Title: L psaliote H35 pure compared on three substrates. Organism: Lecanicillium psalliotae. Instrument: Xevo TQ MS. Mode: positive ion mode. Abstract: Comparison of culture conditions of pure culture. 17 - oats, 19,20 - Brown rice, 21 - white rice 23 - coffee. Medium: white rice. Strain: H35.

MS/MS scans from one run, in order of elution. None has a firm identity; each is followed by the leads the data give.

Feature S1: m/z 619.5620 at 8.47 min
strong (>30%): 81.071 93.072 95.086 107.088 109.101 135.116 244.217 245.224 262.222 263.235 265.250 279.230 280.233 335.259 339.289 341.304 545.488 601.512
Small ions: 109.101 C8H13+, 95.086 C7H11+. No confident formula. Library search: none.

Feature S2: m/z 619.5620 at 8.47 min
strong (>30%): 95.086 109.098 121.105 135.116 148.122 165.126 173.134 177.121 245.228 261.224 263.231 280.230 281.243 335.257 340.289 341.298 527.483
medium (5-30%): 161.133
Small ions: 161.133 C12H17+, 95.086 C7H11+. No confident formula. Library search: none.

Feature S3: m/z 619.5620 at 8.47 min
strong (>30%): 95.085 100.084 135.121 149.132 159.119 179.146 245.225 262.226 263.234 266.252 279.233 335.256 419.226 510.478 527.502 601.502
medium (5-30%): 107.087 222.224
Small ions: 95.085 C7H11+. No confident formula. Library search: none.

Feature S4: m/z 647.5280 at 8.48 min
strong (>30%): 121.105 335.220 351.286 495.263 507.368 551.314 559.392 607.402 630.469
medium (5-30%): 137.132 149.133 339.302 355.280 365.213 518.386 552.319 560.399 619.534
Neutral losses: CO to 619.534. Small ions: 149.133 C11H17+. No confident formula. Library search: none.

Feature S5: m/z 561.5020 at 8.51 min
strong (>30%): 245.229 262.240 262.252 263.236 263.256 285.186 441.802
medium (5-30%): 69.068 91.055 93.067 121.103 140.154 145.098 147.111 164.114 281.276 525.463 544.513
Small ions: 145.098 C6H13N2O2+, 91.055 C7H7+. No confident formula. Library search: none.

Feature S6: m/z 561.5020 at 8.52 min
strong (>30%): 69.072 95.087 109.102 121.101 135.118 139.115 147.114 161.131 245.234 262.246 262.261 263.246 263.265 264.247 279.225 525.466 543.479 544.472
Small ions: 121.101 C9H13+, 109.102 C8H13+. No confident formula. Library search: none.

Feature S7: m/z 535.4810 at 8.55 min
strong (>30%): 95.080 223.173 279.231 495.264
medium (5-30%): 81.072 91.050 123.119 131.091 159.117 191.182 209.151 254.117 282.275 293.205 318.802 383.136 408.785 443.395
Small ions: 159.117 C12H15+. No confident formula. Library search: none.

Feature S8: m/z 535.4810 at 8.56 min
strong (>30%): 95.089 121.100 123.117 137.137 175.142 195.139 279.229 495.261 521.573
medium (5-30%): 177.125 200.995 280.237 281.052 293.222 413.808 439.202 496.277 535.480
Small ions: 123.117 C9H15+. No confident formula. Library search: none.

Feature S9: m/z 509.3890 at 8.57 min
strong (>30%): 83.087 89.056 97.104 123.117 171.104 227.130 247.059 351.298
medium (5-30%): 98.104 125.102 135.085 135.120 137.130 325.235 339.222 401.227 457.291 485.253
Small ions: 123.117 C9H15+. No confident formula. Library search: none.

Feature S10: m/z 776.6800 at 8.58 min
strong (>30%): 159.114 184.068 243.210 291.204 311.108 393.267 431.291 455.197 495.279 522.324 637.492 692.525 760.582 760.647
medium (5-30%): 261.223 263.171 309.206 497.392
Ion formula probably C48H90NO6+.

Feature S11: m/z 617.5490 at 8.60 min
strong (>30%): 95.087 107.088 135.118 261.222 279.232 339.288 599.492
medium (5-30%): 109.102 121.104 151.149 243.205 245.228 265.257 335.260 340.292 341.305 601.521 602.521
Small ions: 151.149 C11H19+, 135.118 C10H15+, 109.102 C8H13+. No confident formula. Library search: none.

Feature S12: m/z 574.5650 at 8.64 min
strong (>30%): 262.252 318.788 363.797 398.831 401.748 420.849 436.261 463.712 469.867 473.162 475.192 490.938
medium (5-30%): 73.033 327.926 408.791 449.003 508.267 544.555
Likely inorganic or metal-containing ion.

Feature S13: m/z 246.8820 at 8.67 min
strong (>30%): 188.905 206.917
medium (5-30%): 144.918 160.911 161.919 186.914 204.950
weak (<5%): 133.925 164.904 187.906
Likely inorganic or metal-containing ion.

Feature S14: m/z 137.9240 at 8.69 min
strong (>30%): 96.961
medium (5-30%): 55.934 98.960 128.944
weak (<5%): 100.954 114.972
Likely inorganic or metal-containing ion.

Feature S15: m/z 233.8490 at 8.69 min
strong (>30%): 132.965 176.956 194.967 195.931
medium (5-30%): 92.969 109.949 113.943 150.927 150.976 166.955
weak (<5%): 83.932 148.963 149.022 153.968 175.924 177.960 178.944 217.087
Likely inorganic or metal-containing ion.

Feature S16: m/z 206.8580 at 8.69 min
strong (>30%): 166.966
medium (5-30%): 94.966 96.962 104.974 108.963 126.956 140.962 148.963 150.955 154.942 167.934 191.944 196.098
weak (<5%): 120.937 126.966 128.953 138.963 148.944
Likely inorganic or metal-containing ion.

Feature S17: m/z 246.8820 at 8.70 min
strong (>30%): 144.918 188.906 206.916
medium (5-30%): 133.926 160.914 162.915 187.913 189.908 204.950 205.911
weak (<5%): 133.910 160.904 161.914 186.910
Likely inorganic or metal-containing ion.

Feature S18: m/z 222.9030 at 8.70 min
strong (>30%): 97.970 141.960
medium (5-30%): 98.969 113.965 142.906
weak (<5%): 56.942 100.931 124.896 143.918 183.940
Likely inorganic or metal-containing ion.

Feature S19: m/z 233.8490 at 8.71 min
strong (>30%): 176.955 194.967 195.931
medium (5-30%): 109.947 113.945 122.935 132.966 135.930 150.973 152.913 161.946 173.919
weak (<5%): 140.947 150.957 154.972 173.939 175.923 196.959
Likely inorganic or metal-containing ion.

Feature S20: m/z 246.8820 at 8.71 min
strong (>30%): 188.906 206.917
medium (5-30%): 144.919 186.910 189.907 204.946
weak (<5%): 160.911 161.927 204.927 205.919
Likely inorganic or metal-containing ion.

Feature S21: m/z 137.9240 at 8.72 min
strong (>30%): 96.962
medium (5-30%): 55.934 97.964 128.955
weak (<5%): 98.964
Likely inorganic or metal-containing ion.

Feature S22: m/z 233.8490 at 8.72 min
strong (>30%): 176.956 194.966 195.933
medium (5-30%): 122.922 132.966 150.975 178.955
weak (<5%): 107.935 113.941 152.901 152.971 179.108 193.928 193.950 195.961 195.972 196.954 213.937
Likely inorganic or metal-containing ion.

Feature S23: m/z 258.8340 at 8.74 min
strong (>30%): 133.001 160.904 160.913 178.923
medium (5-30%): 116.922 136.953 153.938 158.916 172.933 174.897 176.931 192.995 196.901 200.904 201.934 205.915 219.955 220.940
Likely inorganic or metal-containing ion.

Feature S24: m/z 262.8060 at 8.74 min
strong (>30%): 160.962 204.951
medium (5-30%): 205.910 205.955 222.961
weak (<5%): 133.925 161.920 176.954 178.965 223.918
Likely inorganic or metal-containing ion.

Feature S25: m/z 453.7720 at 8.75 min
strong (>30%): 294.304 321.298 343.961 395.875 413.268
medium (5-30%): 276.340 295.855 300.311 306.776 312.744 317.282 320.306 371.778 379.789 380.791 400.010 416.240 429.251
Likely inorganic or metal-containing ion.
